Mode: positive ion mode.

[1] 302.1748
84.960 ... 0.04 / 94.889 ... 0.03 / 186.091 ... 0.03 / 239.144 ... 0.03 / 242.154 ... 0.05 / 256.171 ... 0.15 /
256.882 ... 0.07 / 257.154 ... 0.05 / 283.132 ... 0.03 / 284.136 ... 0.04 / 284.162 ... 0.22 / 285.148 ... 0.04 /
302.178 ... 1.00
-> Neutral losses: NH3 to 285.148, CH3NO to 257.154, C2H4O2 to 242.154. No confident formula. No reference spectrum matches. RT = 3.2 min

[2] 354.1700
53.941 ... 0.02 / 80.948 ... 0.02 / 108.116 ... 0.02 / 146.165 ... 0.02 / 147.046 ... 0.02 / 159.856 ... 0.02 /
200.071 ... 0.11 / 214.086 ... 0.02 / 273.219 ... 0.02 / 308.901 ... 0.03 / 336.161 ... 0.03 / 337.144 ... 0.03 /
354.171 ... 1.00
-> Neutral losses: NH3 to 337.144, H2O to 336.161. Assigned ions: 337.144 C21H21O4+, 200.071 C12H10NO2+. Best ion formula, uncertain: C21H24NO4+. Confidence 0.81. RT = 3.3 min

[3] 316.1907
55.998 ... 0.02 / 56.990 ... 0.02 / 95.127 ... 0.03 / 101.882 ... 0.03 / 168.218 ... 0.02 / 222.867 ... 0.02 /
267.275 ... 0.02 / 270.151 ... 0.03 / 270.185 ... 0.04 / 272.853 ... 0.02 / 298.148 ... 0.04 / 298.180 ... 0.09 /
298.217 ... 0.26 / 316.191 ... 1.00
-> Neutral losses: H2O to 298.180, CH2O2 to 270.185. Main product ions: 298.180 C19H24NO2+, 270.185 C18H24NO+. Best ion formula, uncertain: C19H26NO3+. RT = 3.1 min

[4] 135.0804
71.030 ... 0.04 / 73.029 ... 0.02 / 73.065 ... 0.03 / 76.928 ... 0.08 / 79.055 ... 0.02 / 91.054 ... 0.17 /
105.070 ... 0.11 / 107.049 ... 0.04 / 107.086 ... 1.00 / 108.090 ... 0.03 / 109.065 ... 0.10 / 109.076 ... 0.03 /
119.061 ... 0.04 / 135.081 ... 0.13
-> Neutral losses: CO to 107.086, CH2O to 105.070. Likely formula C9H10O ([M+H]+, ion C9H11O+). Class: Benzene and substituted derivatives. Confidence 0.87. RT = 3.3 min.
Ranked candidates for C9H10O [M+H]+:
3,4-Dimethylbenzaldehyde, Cc1ccc(C=O)cc1C, p=0.15
2,4-Dimethylbenzaldehyde, Cc1ccc(C=O)c(C)c1, p=0.07
3,5-Dimethylbenzaldehyde, Cc1cc(C)cc(C=O)c1, p=0.04
none of these, p=0.74

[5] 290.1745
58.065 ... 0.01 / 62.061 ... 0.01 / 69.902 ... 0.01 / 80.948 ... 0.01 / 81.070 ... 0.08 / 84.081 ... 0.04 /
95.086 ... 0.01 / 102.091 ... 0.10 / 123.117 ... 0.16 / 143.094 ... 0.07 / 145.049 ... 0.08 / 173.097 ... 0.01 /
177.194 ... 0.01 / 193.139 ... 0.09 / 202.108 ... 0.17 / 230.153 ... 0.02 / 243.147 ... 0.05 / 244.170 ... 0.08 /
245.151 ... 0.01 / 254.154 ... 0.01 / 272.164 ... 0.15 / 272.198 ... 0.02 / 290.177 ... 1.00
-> Neutral losses: H2O to 272.164, CH2O2 to 244.170, C2H4O2 to 230.153. Fragments: 272.164 C17H22NO2+, 123.117 C9H15+. Best ion formula, uncertain: C17H24NO3+. Confidence 0.68. RT = 2.9 min

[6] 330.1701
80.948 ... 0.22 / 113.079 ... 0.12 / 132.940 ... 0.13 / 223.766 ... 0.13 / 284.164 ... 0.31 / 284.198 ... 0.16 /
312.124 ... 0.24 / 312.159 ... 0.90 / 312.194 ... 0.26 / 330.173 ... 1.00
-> Neutral losses: H2O to 312.159. Fragments: 312.159 C19H22NO3+, 284.164 C18H22NO2+. Composition C19H24NO4+; not identified further. RT = 2.8 min

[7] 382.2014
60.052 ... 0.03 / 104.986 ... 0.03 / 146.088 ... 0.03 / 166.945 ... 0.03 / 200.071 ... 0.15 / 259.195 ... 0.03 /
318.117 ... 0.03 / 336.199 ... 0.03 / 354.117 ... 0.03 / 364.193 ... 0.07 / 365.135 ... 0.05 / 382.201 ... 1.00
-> Neutral losses: H2O to 364.193. Best ion formula, uncertain: C23H28NO4+. RT = 3.4 min

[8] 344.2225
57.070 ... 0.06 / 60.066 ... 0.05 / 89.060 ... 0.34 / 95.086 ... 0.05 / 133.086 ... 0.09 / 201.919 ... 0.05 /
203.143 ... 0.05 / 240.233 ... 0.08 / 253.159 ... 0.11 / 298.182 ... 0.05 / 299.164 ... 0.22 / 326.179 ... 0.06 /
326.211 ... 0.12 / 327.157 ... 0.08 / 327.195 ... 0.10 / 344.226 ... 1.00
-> Neutral losses: H2O to 326.211, C2H7N to 299.164, C2H6O to 298.182, C3H9NO2 to 253.159. By mass alone: 95.086 C7H11+, 89.060 C4H9O2+, 57.070 C4H9+. No confident formula. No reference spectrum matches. RT = 3.4 min

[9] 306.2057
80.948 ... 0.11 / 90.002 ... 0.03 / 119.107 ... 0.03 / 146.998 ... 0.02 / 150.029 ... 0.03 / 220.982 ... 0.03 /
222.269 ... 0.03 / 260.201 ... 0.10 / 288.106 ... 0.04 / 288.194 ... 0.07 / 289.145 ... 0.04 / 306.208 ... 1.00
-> Neutral losses: CH2O2 to 260.201. Main product ions: 260.201 C17H26NO+, 119.107 C6H15O2+. Best ion formula, uncertain: C18H28NO3+. RT = 3.1 min

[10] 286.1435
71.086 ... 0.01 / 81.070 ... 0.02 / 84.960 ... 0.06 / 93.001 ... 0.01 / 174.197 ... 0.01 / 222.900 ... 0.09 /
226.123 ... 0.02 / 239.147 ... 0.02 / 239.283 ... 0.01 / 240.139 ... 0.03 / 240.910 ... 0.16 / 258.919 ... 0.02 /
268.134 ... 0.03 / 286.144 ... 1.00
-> Neutral losses: H2O to 268.134, CH2O2 to 240.139, C2H4O2 to 226.123. Best ion formula, uncertain: C17H20NO3+. RT = 2.8 min

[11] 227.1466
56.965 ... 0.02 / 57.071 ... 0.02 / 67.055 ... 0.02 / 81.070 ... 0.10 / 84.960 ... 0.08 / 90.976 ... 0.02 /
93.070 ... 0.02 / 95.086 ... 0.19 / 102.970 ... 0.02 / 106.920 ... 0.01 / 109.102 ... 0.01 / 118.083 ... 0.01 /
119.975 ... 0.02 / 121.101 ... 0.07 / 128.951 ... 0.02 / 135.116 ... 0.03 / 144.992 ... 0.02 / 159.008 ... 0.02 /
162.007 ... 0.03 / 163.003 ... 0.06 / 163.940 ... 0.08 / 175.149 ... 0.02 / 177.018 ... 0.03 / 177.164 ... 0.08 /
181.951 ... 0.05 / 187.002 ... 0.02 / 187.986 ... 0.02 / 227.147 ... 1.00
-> Best ion formula, uncertain: C13H23OS+. Confidence 0.54. RT = 3.4 min.
Ranked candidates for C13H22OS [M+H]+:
4-sulfanyl-4-(2,6,6-trimethylcyclohexen-1-yl)butan-2-one, CC(=O)CC(S)C1=C(C)CCCC1(C)C, p=0.09
C=C1CCCC(C)(C)C1C(S)CC(C)=O, p=0.03
CC(=O)SCCC1CCC2CC1C2(C)C, p=0.03
none of these, p=0.85

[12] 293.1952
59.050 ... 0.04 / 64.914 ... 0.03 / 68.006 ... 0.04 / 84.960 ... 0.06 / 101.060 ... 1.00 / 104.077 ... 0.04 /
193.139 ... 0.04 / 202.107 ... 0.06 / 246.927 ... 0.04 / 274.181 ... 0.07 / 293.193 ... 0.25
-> Formula candidates: C14H29O6+ 0.35. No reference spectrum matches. RT = 2.7 min

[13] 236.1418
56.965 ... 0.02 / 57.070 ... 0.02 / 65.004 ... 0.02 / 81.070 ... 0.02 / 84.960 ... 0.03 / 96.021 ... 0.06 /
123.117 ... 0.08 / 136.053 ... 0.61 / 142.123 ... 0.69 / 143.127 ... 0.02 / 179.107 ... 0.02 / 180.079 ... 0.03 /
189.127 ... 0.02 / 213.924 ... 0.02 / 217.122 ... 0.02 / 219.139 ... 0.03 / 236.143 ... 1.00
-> Best ion formula, uncertain: C11H23ClNO2+. This scan alone may not settle the call. Confidence 0.69. RT = 2.9 min.
Ranked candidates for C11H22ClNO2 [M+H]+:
CC1(C)CC(O)CC(C)(C)N1OCCCl (in silico), p=0.12
none of these, p=0.88

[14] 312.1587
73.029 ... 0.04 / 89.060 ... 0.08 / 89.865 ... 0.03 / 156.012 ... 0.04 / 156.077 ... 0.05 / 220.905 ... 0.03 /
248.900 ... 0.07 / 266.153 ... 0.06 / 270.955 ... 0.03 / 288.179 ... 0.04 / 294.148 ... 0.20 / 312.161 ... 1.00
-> Neutral losses: H2O to 294.148, CH2O2 to 266.153. Composition C19H22NO3+; not identified further. This scan alone may not settle the call. Confidence 0.92. RT = 3.4 min

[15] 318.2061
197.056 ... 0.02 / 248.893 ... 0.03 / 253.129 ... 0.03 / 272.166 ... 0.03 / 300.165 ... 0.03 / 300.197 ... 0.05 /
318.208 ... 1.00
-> Neutral losses: H2O to 300.197, C2H6O to 272.166. Fragment formulas: 300.197 C19H26NO2+, 272.166 C17H22NO2+. Composition C19H28NO3+; not identified further. RT = 2.9 min

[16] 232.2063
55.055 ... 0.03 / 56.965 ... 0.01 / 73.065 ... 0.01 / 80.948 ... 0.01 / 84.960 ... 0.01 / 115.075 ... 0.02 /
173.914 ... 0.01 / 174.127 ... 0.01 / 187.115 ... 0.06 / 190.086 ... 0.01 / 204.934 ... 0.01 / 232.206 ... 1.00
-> By mass alone: 174.127 C12H16N+, 55.055 C4H7+. No confident formula. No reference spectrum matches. RT = 2.8 min

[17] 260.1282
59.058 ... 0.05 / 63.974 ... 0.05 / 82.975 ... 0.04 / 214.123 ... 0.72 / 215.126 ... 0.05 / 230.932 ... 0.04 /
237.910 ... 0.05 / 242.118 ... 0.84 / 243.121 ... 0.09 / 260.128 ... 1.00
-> Neutral losses: H2O to 242.118, CH2O2 to 214.123. Fragment formulas: 242.118 C15H16NO2+, 214.123 C14H16NO+. Likely formula C15H17NO3 ([M+H]+, ion C15H18NO3+). Confidence 0.86. RT = 2.9 min

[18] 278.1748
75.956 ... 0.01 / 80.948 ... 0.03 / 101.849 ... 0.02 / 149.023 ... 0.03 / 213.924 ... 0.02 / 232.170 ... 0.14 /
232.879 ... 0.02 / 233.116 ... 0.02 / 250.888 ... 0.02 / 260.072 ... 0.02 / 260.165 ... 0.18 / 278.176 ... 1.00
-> Neutral losses: H2O to 260.165, CH2O2 to 232.170. Assigned ions: 260.165 C16H22NO2+, 232.170 C15H22NO+, 149.023 C8H5O3+. Likely formula C16H23NO3 ([M+H]+, ion C16H24NO3+). Confidence 0.76. RT = 2.8 min.
Ranked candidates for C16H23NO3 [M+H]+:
Lycojapodine A, CC1CC2CC(=O)OC3(C1)N1CCCC(=O)C23CCC1, p=0.06
CC1CC2CC(=O)C3CCCN4C(=O)CCC23C4(O)C1, p=0.06
CC1CC2CC34C(=O)CCCN3CCCC2(O)C(=O)C14, p=0.04
Neohuperzinine, CC1CC2C(=O)C(O)C3=CCCN4CCCC32C4(O)C1, p=0.03
none of these, p=0.81

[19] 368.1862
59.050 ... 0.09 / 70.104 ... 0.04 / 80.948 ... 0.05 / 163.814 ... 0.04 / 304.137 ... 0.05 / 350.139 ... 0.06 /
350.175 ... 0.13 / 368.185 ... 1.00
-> Neutral losses: H2O to 350.175. Assigned ions: 350.175 C22H24NO3+, 59.050 C3H7O+. Best ion formula, uncertain: C22H26NO4+. RT = 2.7 min

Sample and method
Source given for the study: environmental samples
Mass spectrometer: Q Exactive
Study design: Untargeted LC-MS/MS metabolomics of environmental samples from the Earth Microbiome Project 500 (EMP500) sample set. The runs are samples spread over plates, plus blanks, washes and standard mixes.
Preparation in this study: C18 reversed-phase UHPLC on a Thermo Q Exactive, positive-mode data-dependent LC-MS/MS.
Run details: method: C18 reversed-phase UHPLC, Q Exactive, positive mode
Dataset: EMP 500 Metabolomics
